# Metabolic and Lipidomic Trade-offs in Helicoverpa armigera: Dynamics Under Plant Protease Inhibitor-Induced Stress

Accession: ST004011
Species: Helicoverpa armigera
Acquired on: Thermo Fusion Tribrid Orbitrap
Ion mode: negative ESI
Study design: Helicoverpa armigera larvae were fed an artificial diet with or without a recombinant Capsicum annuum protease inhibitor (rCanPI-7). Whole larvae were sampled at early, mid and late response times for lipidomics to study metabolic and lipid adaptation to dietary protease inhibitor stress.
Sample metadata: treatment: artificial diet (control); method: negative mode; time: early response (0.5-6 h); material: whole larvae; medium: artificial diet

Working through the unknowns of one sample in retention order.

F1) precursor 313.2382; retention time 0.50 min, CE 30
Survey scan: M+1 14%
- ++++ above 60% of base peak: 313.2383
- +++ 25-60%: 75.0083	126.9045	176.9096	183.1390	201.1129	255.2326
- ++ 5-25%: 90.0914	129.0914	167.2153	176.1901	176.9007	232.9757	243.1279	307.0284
Likely the lipid FA 18:1;O2 (C18H34O4, [M-H]-). A better scan would help confirm this.
Peak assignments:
- 313.2383 = C18H33O4- (precursor)
- 255.2326 = C16H31O2- (C2H2O2 lost)
- 201.1129 = C10H17O4-
- 183.1390 = C11H19O2-
- 129.0914 = C7H13O2-
- 75.0083 = C2H3O3-

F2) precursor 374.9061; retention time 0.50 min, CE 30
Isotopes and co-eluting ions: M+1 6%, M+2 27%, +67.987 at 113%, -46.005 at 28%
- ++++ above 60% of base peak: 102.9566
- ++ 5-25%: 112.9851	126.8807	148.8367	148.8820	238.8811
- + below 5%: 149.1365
Reads as inorganic or metal-containing ion.

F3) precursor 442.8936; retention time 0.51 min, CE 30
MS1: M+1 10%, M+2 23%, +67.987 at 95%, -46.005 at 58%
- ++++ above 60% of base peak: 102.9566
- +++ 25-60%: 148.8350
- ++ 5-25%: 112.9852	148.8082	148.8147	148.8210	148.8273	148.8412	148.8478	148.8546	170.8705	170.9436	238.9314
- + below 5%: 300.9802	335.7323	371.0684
Reads as inorganic or metal-containing ion.

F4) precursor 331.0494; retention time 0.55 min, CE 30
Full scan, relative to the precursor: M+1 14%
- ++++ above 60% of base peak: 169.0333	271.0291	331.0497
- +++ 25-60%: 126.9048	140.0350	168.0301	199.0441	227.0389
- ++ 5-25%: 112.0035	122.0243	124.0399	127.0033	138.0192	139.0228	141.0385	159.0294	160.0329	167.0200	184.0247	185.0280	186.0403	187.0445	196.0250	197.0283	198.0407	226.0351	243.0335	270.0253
Neutral losses: C2H4O2 to 271.0291.

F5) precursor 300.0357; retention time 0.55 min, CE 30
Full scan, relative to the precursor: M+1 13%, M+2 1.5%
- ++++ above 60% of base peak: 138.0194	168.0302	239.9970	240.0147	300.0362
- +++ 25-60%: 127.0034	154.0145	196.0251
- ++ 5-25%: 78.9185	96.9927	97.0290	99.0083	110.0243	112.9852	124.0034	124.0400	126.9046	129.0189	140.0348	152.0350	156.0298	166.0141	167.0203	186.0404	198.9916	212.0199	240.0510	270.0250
Neutral losses: CH2O to 270.0250, C2H4O2 to 240.0147, C6H8O6 to 124.0034.

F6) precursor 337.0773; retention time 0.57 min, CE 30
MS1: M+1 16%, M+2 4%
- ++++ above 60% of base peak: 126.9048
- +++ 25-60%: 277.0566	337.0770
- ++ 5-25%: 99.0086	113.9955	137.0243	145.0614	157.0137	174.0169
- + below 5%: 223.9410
The ion is C12H17O11-. Much of the strong signal is not assigned to this ion.

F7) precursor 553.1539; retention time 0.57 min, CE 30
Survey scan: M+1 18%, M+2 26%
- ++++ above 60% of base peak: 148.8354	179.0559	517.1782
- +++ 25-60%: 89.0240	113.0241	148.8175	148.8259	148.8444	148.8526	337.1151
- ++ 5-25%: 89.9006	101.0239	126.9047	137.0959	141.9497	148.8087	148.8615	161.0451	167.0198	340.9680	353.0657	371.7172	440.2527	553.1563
Likely formula C19H34O16 ([M+Cl]-, ion C19H34ClO16-). Much of the strong signal is not assigned to this ion.

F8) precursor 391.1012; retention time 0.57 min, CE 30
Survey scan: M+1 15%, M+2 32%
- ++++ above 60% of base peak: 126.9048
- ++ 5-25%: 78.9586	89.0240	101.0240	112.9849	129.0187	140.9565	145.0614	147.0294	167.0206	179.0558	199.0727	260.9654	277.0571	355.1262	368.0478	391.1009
Unknown.

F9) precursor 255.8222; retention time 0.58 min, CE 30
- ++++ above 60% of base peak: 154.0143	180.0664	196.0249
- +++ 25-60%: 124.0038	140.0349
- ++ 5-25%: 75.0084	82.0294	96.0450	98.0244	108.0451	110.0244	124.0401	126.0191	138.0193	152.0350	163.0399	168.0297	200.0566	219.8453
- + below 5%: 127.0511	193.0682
Reads as inorganic or metal-containing ion. A better scan would help confirm this. The spectrum may be mixed.

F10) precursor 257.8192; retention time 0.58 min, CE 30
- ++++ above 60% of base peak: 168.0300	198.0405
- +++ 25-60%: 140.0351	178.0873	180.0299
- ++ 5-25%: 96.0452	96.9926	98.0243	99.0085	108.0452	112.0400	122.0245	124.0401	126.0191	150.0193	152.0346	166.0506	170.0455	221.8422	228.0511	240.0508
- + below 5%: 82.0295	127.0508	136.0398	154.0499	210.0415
Reads as inorganic or metal-containing ion. A better scan would help confirm this. The spectrum may be mixed.

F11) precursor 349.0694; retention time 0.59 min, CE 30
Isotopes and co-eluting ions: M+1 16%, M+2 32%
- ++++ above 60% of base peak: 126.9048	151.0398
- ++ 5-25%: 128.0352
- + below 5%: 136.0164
Likely formula C14H18O8 ([M+Cl]-, ion C14H18ClO8-).
Possible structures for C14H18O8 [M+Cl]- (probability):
- COC(=O)c1ccc(OC2OC(CO)C(O)C(O)C2O)cc1 0.49
- COC(=O)c1cccc(OC2OC(CO)C(O)C(O)C2O)c1 0.05
- not listed 0.46
Peak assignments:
- 151.0398 = C8H7O3-

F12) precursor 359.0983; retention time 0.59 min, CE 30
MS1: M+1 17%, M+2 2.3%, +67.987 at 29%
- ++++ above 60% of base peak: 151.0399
Tentatively COC(=O)c1ccc(OC2OC(CO)C(O)C(O)C2O)cc1 or a related isomer (C14H18O8, [M+HCOO]-). Class: Organooxygen compounds.
Possible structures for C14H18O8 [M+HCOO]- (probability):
- COC(=O)c1ccc(OC2OC(CO)C(O)C(O)C2O)cc1 0.51
- COC(=O)c1cccc(OC2OC(CO)C(O)C(O)C2O)c1 0.03
- not listed 0.46
Peak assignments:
- 151.0399 = C8H7O3-

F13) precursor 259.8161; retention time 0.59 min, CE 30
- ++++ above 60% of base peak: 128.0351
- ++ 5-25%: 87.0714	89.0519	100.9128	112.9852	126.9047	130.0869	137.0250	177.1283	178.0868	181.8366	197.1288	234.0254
Reads as inorganic or metal-containing ion. A better scan would help confirm this. The spectrum may be mixed.

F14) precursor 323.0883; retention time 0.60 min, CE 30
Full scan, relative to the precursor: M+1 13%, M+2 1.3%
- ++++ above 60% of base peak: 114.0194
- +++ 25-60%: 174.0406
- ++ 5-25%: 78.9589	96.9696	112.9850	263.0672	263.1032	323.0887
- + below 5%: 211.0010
Neutral losses: C2H4O2 to 263.0672. Ranked ion formulas (unconfirmed): C14H15N2O7- 0.70. If right, neutral C14H16N2O7, [M-H]-. If C14H15N2O7-: peaks explained: 263.0672 C12H11N2O5-, 174.0406 C6H8NO5-, 114.0194 C4H4NO3-.

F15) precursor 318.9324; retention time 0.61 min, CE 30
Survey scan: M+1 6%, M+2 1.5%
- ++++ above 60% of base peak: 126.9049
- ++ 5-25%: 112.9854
Reads as inorganic or metal-containing ion.

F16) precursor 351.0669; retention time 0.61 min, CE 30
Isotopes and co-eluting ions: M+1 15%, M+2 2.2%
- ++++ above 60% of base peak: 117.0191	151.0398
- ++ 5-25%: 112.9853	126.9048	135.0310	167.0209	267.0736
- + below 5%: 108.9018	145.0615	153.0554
Likely formula C14H18O8 ([M+Cl]-, ion C14H18ClO8-). What was isolated is the M+2 isotope of that ion.

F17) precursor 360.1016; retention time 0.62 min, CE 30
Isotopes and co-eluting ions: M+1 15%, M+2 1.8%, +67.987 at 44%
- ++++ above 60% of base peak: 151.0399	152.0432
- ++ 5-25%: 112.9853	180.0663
The ion is C15H19O10-. What was isolated is the M+1 isotope of that ion.

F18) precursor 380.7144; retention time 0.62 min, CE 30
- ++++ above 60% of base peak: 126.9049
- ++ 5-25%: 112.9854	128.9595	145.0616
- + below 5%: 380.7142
Reads as inorganic or metal-containing ion.

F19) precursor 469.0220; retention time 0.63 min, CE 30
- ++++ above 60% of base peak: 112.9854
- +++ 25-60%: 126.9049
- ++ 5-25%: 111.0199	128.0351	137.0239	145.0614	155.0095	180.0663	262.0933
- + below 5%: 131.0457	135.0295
Reads as inorganic or metal-containing ion. The spectrum may be mixed.
